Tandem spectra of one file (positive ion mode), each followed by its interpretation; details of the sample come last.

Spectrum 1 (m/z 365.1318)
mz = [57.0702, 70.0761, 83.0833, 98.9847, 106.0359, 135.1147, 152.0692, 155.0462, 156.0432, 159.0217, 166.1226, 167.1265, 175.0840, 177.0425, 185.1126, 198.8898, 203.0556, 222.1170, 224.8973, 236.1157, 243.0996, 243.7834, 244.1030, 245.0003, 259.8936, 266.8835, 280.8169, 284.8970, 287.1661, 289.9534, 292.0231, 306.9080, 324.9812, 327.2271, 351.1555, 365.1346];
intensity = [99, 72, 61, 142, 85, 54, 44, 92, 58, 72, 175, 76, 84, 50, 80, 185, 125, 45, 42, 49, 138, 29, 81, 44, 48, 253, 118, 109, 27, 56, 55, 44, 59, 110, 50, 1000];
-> Ion formula probably C20H22NaO5+. This scan alone may not settle the call. Retention time: 346 s.

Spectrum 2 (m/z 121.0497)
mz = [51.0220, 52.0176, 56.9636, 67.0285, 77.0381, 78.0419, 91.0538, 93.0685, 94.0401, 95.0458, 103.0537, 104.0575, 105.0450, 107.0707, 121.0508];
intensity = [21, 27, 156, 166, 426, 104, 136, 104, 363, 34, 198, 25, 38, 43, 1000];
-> Likely formula C5H4N4 ([M+H]+, ion C5H5N4+). Retention time: 347 s.

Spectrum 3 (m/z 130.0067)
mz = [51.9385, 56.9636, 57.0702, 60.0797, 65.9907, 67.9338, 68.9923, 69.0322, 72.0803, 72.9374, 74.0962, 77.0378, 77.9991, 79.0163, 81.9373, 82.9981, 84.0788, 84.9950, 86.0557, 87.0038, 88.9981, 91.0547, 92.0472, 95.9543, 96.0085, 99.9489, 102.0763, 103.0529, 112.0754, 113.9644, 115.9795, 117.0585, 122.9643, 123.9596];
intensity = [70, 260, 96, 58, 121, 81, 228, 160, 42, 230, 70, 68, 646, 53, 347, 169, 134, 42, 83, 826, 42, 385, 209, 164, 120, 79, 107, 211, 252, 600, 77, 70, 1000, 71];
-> Reads as iron adduct ion (FeC4H10O+). Retention time: 339 s.

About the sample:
Source: Streptomyces sp.
Material: culture broth
Medium: GYM
Strain: CBMAI 2043
Title: Endophytic Streptomyces sp. CBMAI 2043
